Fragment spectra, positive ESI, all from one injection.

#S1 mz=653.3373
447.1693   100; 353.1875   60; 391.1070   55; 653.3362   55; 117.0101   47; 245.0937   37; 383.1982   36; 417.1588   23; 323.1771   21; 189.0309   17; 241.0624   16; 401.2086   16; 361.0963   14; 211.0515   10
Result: Ion formula probably C34H55O8P2+. (p = 0.57). Retention time: 32.5 min.
Peaks: 653.3362 C34H55O8P2+ (precursor); 447.1693 C20H33O7P2+; 417.1588 C19H31O6P2+; 391.1070 C16H25O7P2+; 383.1982 C20H32O5P+; 361.0963 C15H23O6P2+; 353.1875 C19H30O4P+; 323.1771 C18H28O3P+; 245.0937 C11H18O4P+; 241.0624 C11H14O4P+; 211.0515 C10H12O3P+; 189.0309 C7H10O4P+

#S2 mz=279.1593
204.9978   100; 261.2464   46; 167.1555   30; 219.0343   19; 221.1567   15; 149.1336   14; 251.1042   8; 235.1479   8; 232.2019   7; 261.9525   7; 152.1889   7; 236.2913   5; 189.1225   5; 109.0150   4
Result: Ion formula C16H23O4+; adduct and structure open. A better scan would help confirm this. Some main peaks are unassigned, so the spectrum may be mixed. Retention time: 32.9 min.

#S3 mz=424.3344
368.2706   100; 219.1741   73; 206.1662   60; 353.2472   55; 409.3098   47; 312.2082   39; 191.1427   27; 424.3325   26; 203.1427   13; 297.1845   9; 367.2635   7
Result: Mass differences fit C4H8 to 368.2706. Tentative formulas, best first: C27H42N3O+ (score 0.17, explains 100%); C25H47NO2P+ (score 0.15, explains 100%). Retention time: 31.2 min.

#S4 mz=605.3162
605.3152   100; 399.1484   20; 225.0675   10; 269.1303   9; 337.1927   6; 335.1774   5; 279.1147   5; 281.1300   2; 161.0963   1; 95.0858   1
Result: Likely formula C33H50O6P2 ([M+H]+, ion C33H51O6P2+). Class: Benzene and substituted derivatives. (p = 0.77). Retention time: 32.6 min.
Candidates for C33H50O6P2 [M+H]+, with the chance of each: Bis (2,4-di-tert-butylphenyl) pentaerythritol diphosphite, CC(C)(C)c1ccc(OP2OCC3(CO2)COP(Oc2ccc(C(C)(C)C)cc2C(C)(C)C)OC3)c(C(C)(C)C)c1: 30%; CC(C)Cc1ccc(OP2OCC3(CO2)COP(Oc2ccc(C(C)(C)C)cc2C(C)(C)C)OC3)c(C(C)(C)C)c1: 4%; other: 66%
Peaks: 605.3152 C33H51O6P2+ (precursor); 399.1484 C19H29O5P2+; 337.1927 C19H30O3P+; 335.1774 C19H28O3P+; 281.1300 C15H22O3P+; 279.1147 C15H20O3P+; 269.1303 C14H22O3P+; 225.0675 C11H14O3P+; 161.0963 C11H13O+; 95.0858 C7H11+

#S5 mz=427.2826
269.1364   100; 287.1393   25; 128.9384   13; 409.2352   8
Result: Ion formula C25H40NaO4+; adduct and structure open. Another ion of the same compound would help confirm this. Some main peaks are unassigned, so the spectrum may be mixed. Retention time: 31.7 min.

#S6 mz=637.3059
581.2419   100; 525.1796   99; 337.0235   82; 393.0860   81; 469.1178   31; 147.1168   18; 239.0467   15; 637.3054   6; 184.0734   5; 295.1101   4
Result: [M+H]+ of C33H50O8P2; a weak lead is CC(C)(C)c1ccc(OP2(=O)OCC3(CO2)COP(=O)(Oc2ccc(C(C)(C)C)cc2C(C)(C)C)OC3)c(C(C)(C)C)c1 or something close to it. Class: Organic phosphoric acids and derivatives. (p = 0.50). Retention time: 31.9 min.
Candidates for C33H50O8P2 [M+H]+, with the chance of each: CC(C)(C)c1ccc(OP2(=O)OCC3(CO2)COP(=O)(Oc2ccc(C(C)(C)C)cc2C(C)(C)C)OC3)c(C(C)(C)C)c1: 38%; other: 62%
Peaks: 637.3054 C33H51O8P2+ (precursor); 581.2419 C29H43O8P2+; 525.1796 C25H35O8P2+; 469.1178 C21H27O8P2+; 393.0860 C15H23O8P2+; 337.0235 C11H15O8P2+; 295.1101 C15H20O4P+; 239.0467 C11H12O4P+; 147.1168 C11H15+

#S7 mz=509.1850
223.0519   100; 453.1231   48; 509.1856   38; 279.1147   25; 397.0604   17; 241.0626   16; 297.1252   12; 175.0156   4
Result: Likely metal adduct ion. (p = 0.66). Retention time: 33.2 min.

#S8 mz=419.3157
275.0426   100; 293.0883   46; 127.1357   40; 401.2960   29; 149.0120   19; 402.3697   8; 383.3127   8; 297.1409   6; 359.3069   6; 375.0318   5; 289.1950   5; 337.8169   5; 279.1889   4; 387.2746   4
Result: Ion formula C26H43O4+; adduct and structure open. A better scan would help confirm this. Some main peaks are unassigned, so the spectrum may be mixed. Retention time: 32.9 min.

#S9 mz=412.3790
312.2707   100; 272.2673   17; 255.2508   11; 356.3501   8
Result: Ion formula C25H50NO3+; adduct and structure open. A better scan would help confirm this. Some main peaks are unassigned, so the spectrum may be mixed. Retention time: 31.4 min.

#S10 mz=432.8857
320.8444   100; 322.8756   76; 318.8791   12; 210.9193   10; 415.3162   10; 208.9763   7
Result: Likely inorganic or metal-containing ion. A better scan would help confirm this. (p = 0.78). Retention time: 31.5 min.

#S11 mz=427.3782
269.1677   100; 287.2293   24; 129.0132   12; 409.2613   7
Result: Ion formula C26H51O4+; adduct and structure open. A better scan would help confirm this. Some main peaks are unassigned, so the spectrum may be mixed. Retention time: 32.8 min.

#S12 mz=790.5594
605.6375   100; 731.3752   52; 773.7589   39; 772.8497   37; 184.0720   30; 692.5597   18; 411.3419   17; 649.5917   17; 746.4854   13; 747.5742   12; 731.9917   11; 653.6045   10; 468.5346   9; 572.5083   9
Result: Ion formula probably C42H81NO10P+. Retention time: 32.3 min.

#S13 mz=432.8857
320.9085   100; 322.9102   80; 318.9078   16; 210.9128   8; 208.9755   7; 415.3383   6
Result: Likely inorganic or metal-containing ion. (p = 0.80). Retention time: 32.8 min.

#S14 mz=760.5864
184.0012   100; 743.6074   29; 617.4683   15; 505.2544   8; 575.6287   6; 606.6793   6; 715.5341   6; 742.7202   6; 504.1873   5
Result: A weak lead: PC 34:1, C42H82NO8P, [M+H]+. (p = 0.65). Retention time: 31.1 min.
Peaks: 184.0012 C3H7NO6P+

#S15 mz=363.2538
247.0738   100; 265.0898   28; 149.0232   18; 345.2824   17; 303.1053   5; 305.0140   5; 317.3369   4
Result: Ion formula C22H35O4+; adduct and structure open. A better scan would help confirm this. Some main peaks are unassigned, so the spectrum may be mixed. Retention time: 31.9 min.

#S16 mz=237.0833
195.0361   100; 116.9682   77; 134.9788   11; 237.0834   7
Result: Likely calcium adduct ion: CaC8H21O3S+. (p = 0.93). Retention time: 31.5 min.

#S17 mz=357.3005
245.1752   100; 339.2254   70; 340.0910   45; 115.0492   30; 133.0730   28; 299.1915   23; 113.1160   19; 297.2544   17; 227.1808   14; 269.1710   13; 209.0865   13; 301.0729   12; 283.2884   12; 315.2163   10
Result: Likely formula C21H40O4 ([M+H]+, ion C21H41O4+). Retention time: 31.3 min.

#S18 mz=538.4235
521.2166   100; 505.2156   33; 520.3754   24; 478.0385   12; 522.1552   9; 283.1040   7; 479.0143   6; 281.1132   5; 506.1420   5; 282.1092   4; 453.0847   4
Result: Ion formula C28H61NO6P+; adduct and structure open. A better scan would help confirm this. Some main peaks are unassigned, so the spectrum may be mixed. Retention time: 31.7 min.

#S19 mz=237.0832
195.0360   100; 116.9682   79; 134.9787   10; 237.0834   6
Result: Likely calcium adduct ion: CaC8H21O3S+. (p = 0.93). Retention time: 32.6 min.

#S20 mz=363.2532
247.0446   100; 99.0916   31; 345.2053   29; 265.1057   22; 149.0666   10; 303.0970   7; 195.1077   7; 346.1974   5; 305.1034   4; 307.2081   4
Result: Ion formula C22H35O4+; adduct and structure open. A better scan would help confirm this. Some main peaks are unassigned, so the spectrum may be mixed. Retention time: 33.0 min.

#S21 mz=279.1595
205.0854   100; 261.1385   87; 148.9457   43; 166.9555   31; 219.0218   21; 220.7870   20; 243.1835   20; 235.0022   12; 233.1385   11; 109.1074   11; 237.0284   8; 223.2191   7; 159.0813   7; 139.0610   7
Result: Ion formula C16H23O4+; adduct and structure open. Some main peaks are unassigned, so the spectrum may be mixed. Retention time: 31.8 min.

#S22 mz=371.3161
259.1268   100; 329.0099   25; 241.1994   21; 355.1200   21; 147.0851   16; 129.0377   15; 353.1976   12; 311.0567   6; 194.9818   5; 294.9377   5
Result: Ion formula C22H43O4+; adduct and structure open. A better scan would help confirm this. Some main peaks are unassigned, so the spectrum may be mixed. Retention time: 31.5 min.

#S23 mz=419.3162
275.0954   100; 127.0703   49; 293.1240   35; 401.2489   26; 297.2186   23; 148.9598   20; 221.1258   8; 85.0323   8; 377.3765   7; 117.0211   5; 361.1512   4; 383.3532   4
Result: Ion formula C26H43O4+; adduct and structure open. A better scan would help confirm this. Some main peaks are unassigned, so the spectrum may be mixed. Retention time: 31.9 min.

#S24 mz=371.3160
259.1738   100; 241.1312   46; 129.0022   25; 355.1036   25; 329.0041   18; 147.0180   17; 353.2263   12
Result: Ion formula C22H43O4+; adduct and structure open. A better scan would help confirm this. Some main peaks are unassigned, so the spectrum may be mixed. Retention time: 32.7 min.

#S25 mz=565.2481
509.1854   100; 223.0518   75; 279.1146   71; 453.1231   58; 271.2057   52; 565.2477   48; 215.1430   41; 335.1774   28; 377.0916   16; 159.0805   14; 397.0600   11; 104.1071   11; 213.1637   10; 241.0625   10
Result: Ion formula probably C29H43O7P2+. (p = 0.58). Retention time: 33.0 min.
Peaks: 565.2477 C29H43O7P2+ (precursor); 509.1854 C25H35O7P2+; 453.1231 C21H27O7P2+; 397.0600 C17H19O7P2+; 377.0916 C15H23O7P2+; 335.1774 C19H28O3P+; 279.1146 C15H20O3P+; 271.2057 C19H27O+; 241.0625 C11H14O4P+; 223.0518 C11H12O3P+; 215.1430 C15H19O+; 213.1637 C16H21+; 159.0805 C11H11O+

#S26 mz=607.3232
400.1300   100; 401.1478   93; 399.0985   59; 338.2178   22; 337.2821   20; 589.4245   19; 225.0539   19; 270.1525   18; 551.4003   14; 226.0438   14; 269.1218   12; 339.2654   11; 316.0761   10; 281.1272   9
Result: Ion formula probably C33H51O6P2+. The selected precursor is its M+2 isotope peak. Retention time: 32.8 min.

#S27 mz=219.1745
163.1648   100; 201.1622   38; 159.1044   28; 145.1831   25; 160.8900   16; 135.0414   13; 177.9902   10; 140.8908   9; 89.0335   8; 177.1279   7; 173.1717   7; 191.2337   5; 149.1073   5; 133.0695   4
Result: Ion formula probably C15H23O+. A better scan would help confirm this. Some main peaks are unassigned, so the spectrum may be mixed. Retention time: 31.2 min.

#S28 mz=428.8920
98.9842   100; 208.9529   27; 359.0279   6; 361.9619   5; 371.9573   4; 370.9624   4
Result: [M+H]+ of C9H15Cl6O4P; probably Tris(1,3-dichloro-2-propyl) phosphate, O=P(OC(CCl)CCl)(OC(CCl)CCl)OC(CCl)CCl or a near isomer. Class: Organic phosphoric acids and derivatives. (p = 0.76). Retention time: 32.5 min.
Candidates for C9H15Cl6O4P [M+H]+, with the chance of each: Tris(1,3-dichloro-2-propyl) phosphate, O=P(OC(CCl)CCl)(OC(CCl)CCl)OC(CCl)CCl: 40%; other: 60%
Peaks: 208.9529 C3H8Cl2O4P+

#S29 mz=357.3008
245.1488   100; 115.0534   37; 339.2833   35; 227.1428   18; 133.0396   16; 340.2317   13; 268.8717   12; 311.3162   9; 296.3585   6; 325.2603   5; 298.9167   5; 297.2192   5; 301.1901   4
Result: Ion formula probably C21H41O4+. A better scan would help confirm this. Some main peaks are unassigned, so the spectrum may be mixed. Retention time: 32.4 min.

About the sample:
Sample origin: Homo sapiens
Mass spectrometer: LTQ Orbitrap Velos
Time: 0 h
Strain: Calu-3
Treatment: mock infection
Material: cultured lung cells, lipid extract
Method: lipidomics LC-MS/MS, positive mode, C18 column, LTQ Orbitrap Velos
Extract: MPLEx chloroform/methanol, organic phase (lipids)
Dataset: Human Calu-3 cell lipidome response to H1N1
Tags: omics, lipidomics, H7N9
